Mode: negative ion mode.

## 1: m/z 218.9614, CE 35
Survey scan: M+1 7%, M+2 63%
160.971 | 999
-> The ion is C8H5Cl2O3-. A better scan would help confirm this. Some main peaks are unassigned, so the spectrum may be mixed. Retention 1.3 min.

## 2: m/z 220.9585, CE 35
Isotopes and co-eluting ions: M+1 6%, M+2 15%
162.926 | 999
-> The ion is C8H5Cl2O3-. What was isolated is the M+2 isotope of that ion. Retention 1.3 min.

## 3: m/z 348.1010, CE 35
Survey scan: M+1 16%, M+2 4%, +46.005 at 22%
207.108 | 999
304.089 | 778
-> Ion formula probably C16H18N3O4S-. A better scan would help confirm this. Retention 1.3 min.

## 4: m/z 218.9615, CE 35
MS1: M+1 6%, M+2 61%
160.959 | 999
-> The ion is C8H5Cl2O3-. Some main peaks are unassigned, so the spectrum may be mixed. Retention 1.3 min.

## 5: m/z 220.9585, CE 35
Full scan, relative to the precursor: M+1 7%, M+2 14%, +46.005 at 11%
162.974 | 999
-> Tentatively 2,4-Dichlorophenoxyacetic acid, O=C(O)COc1ccc(Cl)cc1Cl or a related isomer (C8H6Cl2O3, [M-H]-). What was isolated is the M+2 isotope of that ion. (p = 0.61). Retention 1.3 min.

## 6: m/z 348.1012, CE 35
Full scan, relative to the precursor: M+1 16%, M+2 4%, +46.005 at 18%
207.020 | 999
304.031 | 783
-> Ion formula probably C16H18N3O4S-. A better scan would help confirm this. Some main peaks are unassigned, so the spectrum may be mixed. Retention 1.3 min.

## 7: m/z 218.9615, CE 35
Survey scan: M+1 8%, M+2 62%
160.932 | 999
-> The ion is C8H5Cl2O3-. A better scan would help confirm this. Some main peaks are unassigned, so the spectrum may be mixed. Retention 1.3 min.

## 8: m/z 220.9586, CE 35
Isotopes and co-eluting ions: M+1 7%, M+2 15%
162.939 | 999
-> Ion formula probably C8H5Cl2O3-. What was isolated is the M+2 isotope of that ion. Retention 1.3 min.

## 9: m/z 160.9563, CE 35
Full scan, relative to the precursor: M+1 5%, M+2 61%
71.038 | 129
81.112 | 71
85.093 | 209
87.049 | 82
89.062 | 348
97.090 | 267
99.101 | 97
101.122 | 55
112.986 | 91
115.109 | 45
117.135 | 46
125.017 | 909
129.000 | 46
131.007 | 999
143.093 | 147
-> Ion formula probably C6H3Cl2O-. A better scan would help confirm this. Some main peaks are unassigned, so the spectrum may be mixed. Retention 1.3 min.

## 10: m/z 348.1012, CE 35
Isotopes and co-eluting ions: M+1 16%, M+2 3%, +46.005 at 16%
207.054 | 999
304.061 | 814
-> Tentatively Ampicillin, CC1(C)SC2C(NC(=O)C(N)c3ccccc3)C(=O)N2C1C(=O)O or a related isomer (C16H19N3O4S, [M-H]-). A better scan would help confirm this. (p = 0.56). Retention 1.3 min.
Possible structures for C16H19N3O4S [M-H]- (probability): 56% Ampicillin, CC1(C)SC2C(NC(=O)C(N)c3ccccc3)C(=O)N2C1C(=O)O; 6% CC1(C)SC2CN(NC(=O)Cc3ccccc3)C(=O)N2C1C(=O)O; 6% Penicillin T, CC1(C)SC2C(NC(=O)Cc3ccc(N)cc3)C(=O)N2C1C(=O)O; 4% cephradine, CC1=C(C(=O)O)N2C(=O)C(NC(=O)C(N)C3=CCC=CC3)C2SC1; 28% something else

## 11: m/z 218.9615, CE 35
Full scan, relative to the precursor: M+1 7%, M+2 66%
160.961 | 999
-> The ion is C8H5Cl2O3-. Some main peaks are unassigned, so the spectrum may be mixed. Retention 1.3 min.

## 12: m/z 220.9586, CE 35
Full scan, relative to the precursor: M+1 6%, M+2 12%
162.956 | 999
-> The ion is C8H5Cl2O3-. What was isolated is the M+2 isotope of that ion. Retention 1.4 min.

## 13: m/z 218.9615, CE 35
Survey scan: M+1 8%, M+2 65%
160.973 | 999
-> Ion formula probably C8H5Cl2O3-. Some main peaks are unassigned, so the spectrum may be mixed. Retention 1.4 min.

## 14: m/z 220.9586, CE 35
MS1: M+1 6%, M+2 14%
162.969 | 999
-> The ion is C8H5Cl2O3-. What was isolated is the M+2 isotope of that ion. Retention 1.4 min.

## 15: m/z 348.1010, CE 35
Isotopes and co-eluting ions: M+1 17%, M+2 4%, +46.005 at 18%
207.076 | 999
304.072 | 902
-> Tentatively Ampicillin, CC1(C)SC2C(NC(=O)C(N)c3ccccc3)C(=O)N2C1C(=O)O or a related isomer (C16H19N3O4S, [M-H]-). A better scan would help confirm this. (p = 0.54). Retention 1.4 min.
Fragment ions: 207.076 C10H11N2O3-
Possible structures for C16H19N3O4S [M-H]- (probability): 54% Ampicillin, CC1(C)SC2C(NC(=O)C(N)c3ccccc3)C(=O)N2C1C(=O)O; 3% Penicillin T, CC1(C)SC2C(NC(=O)Cc3ccc(N)cc3)C(=O)N2C1C(=O)O; 43% something else

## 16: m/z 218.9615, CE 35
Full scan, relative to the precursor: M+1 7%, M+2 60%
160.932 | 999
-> Ion formula probably C8H5Cl2O3-. Some main peaks are unassigned, so the spectrum may be mixed. Retention 1.4 min.

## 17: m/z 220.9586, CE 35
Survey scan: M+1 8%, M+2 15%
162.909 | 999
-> The ion is C8H5Cl2O3-. What was isolated is the M+2 isotope of that ion. Retention 1.4 min.

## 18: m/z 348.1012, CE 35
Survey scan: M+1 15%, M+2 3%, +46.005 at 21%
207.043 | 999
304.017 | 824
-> Tentatively Ampicillin, CC1(C)SC2C(NC(=O)C(N)c3ccccc3)C(=O)N2C1C(=O)O or a related isomer (C16H19N3O4S, [M-H]-). A better scan would help confirm this. (p = 0.54). Retention 1.4 min.
Possible structures for C16H19N3O4S [M-H]- (probability): 54% Ampicillin, CC1(C)SC2C(NC(=O)C(N)c3ccccc3)C(=O)N2C1C(=O)O; 3% Penicillin T, CC1(C)SC2C(NC(=O)Cc3ccc(N)cc3)C(=O)N2C1C(=O)O; 43% something else

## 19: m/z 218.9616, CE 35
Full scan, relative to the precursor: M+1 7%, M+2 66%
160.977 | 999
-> Ion formula probably C8H5Cl2O3-. Some main peaks are unassigned, so the spectrum may be mixed. Retention 1.4 min.

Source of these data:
Listed for the study as a whole: Jatropha curcas, blank sample
Acquired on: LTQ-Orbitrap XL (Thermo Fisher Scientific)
This injection: organism: Jatropha curcas; isolate: KDRI2022_SE15_JC0002; dev stage: stage 2
Project: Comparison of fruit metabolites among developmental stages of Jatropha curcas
